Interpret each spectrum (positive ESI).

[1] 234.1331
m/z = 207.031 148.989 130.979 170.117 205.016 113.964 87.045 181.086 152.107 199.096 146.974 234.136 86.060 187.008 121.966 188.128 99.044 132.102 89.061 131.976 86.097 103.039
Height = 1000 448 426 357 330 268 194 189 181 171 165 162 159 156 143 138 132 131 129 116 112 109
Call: The ion is C10H20NO5+. This scan alone may not settle the call. Much of the strong signal is not assigned to this ion. Observed at 0.7 min.

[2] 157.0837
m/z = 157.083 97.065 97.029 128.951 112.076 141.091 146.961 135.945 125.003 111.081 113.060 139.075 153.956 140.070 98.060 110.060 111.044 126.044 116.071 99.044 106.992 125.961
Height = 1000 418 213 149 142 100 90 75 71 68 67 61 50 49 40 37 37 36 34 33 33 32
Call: Best ion formula, uncertain: C6H14NaO3+. This spectrum alone may not be enough to confirm it. Observed at 0.7 min.

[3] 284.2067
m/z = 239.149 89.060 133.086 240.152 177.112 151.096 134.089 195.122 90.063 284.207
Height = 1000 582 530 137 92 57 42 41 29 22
annotation = [C10H23O6+ loss of C2H7N] [C4H9O2+ loss of C8H21NO4] - - - [C6H15O4+ loss of C6H15NO2] - [C8H19O5+ loss of C4H11NO] - [C12H30NO6+ precursor]
Call: [M+NH4]+ of C12H26O6; best candidate, uncertain: 3,6,9,12,15-Pentaoxaheptadecan-1-ol, CCOCCOCCOCCOCCOCCO. Class: Organooxygen compounds. Observed at 0.7 min.
Chance of each structure for C12H26O6 [M+NH4]+: 3,6,9,12,15-Pentaoxaheptadecan-1-ol, CCOCCOCCOCCOCCOCCO, p=0.55; none of these, p=0.45

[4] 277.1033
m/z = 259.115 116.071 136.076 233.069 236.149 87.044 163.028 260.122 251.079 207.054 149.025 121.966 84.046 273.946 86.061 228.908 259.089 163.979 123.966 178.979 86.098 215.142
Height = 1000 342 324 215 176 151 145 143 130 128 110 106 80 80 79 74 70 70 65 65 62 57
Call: Fragments with one fitting formula: 116.071 C5H10NO2+, 87.044 C4H7O2+. Observed at 0.7 min.

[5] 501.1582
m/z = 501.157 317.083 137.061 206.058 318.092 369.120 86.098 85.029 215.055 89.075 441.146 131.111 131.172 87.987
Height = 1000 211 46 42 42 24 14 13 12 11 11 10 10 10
annotation = [C20H30NaO13+ precursor] [C11H18NaO9+ loss of C9H12O4] - [C11H10O4+•] - [C17H21O9+ loss of C3H9NaO4] - [C4H5O2+] [C9H11O6+] - - - - -
Call: Tentatively COc1cc(OC)c(OC2OC(COC3OCC(O)(CO)C3O)C(O)C(O)C2O)c(OC)c1 or a related isomer (C20H30O13, [M+Na]+). Class: Organooxygen compounds. Observed at 0.7 min.

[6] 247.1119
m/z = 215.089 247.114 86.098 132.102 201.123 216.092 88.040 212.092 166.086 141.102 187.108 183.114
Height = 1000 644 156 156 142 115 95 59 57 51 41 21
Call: Fragments with one fitting formula: 132.102 C6H14NO2+, 88.040 C3H6NO2+. Observed at 0.7 min.

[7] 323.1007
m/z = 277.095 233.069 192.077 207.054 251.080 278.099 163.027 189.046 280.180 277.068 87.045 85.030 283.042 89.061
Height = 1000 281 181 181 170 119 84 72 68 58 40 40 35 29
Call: Likely metal adduct ion. Observed at 0.8 min.

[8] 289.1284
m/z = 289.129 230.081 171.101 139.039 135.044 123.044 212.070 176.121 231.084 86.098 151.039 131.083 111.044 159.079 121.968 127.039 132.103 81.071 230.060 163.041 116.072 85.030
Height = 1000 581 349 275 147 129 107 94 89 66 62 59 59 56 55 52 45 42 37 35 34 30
annotation = [C14H17N4O3+ precursor] [C13H12NO3+ loss of CH5N3] - [C7H7O3+ loss of C7H10N4] [C8H7O2+ loss of C6H10N4O] [C7H7O2+ loss of C7H10N4O] [C13H10NO2+ loss of CH7N3O] [C12H16O+•] - - [C8H7O3+ loss of C6H10N4] - [C6H7O2+ loss of C8H10N4O] - - [C6H7O3+ loss of C8H10N4] - - - - - -
Call: Likely formula C14H16N4O3 ([M+H]+, ion C14H17N4O3+). Observed at 0.8 min.

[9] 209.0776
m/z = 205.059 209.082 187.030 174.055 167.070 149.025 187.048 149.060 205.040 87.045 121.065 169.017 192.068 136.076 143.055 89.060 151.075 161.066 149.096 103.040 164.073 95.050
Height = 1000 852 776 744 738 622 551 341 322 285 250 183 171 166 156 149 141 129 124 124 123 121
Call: Best ion formula, uncertain: C9H14NaO4+. This scan alone may not settle the call. Observed at 0.8 min.

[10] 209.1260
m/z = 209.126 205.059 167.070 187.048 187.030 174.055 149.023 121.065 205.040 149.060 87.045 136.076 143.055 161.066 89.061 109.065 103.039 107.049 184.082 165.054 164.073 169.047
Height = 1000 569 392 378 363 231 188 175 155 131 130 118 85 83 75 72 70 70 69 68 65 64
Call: The ion is C9H18N2NaO2+. This ion alone may not settle the call. Much of the strong signal is not assigned to this ion. Observed at 0.8 min.

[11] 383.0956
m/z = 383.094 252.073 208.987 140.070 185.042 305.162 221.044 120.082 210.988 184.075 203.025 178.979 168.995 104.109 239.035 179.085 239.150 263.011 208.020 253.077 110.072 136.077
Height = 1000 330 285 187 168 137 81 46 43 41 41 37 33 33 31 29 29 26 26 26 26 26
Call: Mass differences fit C6H10O5 to 221.044. Observed at 0.8 min.

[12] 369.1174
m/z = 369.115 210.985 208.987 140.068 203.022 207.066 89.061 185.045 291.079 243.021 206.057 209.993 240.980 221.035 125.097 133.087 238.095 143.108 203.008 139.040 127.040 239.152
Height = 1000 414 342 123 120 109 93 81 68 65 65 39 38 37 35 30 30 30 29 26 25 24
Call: Mass differences fit C6H10O5 to 207.066. Fragments with one fitting formula: 139.040 C7H7O3+, 127.040 C6H7O3+. Observed at 0.8 min.

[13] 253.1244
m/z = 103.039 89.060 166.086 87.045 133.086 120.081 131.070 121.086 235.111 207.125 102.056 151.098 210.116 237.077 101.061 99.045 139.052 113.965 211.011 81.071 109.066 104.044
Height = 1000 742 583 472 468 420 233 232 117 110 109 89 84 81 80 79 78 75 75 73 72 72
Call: Fragments with one fitting formula: 89.060 C4H9O2+, 87.045 C4H7O2+. Possible markers: 89.060 (polyethylene glycol unit). Observed at 0.8 min.

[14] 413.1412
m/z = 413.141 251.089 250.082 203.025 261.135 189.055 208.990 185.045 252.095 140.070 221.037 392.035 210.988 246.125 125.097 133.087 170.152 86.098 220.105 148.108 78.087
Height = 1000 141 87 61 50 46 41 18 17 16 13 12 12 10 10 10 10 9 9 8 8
annotation = [C17H26NaO10+ precursor] [C11H16NaO5+ loss of C6H10O5] [C11H15NaO5+•] - - [C11H9O3+] [C3H6NaO9+] [C8H9O5+] - - - - - - - - - - - - -
Call: Likely formula C17H26O10 ([M+Na]+, ion C17H26NaO10+). This scan alone may not settle the call. Observed at 0.9 min.
Chance of each structure for C17H26O10 [M+Na]+: COc1cc(CC(O)CO)cc(OC)c1OC1OC(CO)C(O)C(O)C1O, p=0.40; none of these, p=0.60

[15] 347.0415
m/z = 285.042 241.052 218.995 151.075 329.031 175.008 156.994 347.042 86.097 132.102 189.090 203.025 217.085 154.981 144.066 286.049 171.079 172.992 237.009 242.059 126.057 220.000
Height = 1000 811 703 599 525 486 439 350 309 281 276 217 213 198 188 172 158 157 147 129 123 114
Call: Mass differences fit H2O to 329.031. Fragments with one fitting formula: 144.066 C6H10NO3+, 132.102 C6H14NO2+, 86.097 C5H12N+. Possible markers: 86.097 (leucine or isoleucine immonium). Observed at 0.9 min.

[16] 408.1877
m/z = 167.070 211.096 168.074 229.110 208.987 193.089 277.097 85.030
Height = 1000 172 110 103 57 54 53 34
annotation = [C9H11O3+] [C11H15O4+ loss of C6H15NO6] - [C14H15NO2+•] - - - -
Call: Tentatively COc1cc(CC(O)CO)cc(OC)c1OC1OC(CO)C(O)C(O)C1O or a related isomer (C17H26O10, [M+NH4]+). Observed at 0.9 min.
Chance of each structure for C17H26O10 [M+NH4]+: COc1cc(CC(O)CO)cc(OC)c1OC1OC(CO)C(O)C(O)C1O, p=0.53; Todatriol glucoside, COc1cc(CC(O)COC2OC(CO)C(O)C(O)C2O)cc(O)c1OC, p=0.10; COc1cc(CC(O)COC2OC(CO)C(O)C(O)C2O)cc(OC)c1O, p=0.06; none of these, p=0.31

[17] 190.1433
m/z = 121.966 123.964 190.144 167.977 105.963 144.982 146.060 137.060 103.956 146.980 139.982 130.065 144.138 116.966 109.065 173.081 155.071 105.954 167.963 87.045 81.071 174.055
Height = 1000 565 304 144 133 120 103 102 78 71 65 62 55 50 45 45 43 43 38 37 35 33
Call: Best ion formula, uncertain: C9H20NO3+. Much of the strong signal is not assigned to this ion. Observed at 0.9 min.

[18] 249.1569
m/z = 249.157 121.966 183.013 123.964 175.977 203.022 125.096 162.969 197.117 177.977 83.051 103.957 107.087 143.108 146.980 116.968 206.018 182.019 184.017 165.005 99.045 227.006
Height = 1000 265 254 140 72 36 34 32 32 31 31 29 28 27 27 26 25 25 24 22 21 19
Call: The ion is C12H22N2NaO2+. This scan alone may not settle the call. Observed at 0.9 min.

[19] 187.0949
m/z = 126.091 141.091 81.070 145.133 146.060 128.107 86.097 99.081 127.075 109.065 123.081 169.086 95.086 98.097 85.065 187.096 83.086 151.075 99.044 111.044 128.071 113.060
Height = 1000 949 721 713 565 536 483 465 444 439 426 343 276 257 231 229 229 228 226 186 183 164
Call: Mass differences fit H2O to 169.086, CH2O2 to 141.091. Fragments with one fitting formula: 128.071 C6H10NO2+, 127.075 C7H11O2+, 126.091 C7H12NO+, 123.081 C8H11O+, 113.060 C6H9O2+, 111.044 C6H7O2+, 109.065 C7H9O+, 99.081 C6H11O+, 99.044 C5H7O2+, 95.086 C7H11+. Observed at 0.9 min.

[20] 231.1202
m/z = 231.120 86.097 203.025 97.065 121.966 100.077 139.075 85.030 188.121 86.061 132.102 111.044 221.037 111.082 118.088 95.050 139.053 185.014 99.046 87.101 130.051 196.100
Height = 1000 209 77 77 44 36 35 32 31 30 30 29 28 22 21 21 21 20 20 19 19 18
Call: Fragments with one fitting formula: 86.097 C5H12N+, 86.061 C4H8NO+. Possible markers: 86.097 (leucine or isoleucine immonium). Observed at 0.9 min.

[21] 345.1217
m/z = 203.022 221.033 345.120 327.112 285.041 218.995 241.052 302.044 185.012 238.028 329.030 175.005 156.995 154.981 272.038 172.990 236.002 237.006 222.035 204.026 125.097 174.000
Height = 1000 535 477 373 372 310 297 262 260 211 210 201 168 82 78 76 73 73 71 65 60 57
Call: Mass differences fit H2O to 327.112. Candidate ion formulas, none certain: C13H21N4O5S+ (71% of fragment height). Observed at 0.9 min.

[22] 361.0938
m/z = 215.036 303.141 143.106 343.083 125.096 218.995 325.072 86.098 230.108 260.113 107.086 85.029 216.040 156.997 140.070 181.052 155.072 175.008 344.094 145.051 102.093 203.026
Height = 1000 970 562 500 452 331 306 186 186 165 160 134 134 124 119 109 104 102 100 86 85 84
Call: Mass differences fit H2O to 343.083, 2 H2O to 325.072, C6H10O4 to 215.036. Fragments with one fitting formula: 125.096 C8H13O+, 107.086 C8H11+, 85.029 C4H5O2+. Observed at 0.9 min.

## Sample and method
Source given for the study: environmental samples
Acquired on: Q Exactive
Sample metadata: extract: 50% ethanol swab; material: surface swab; setting: roommates apartment
Dataset: MS Human Habitat Group 4
Tags: Room, floor, furniture, environment
Accession: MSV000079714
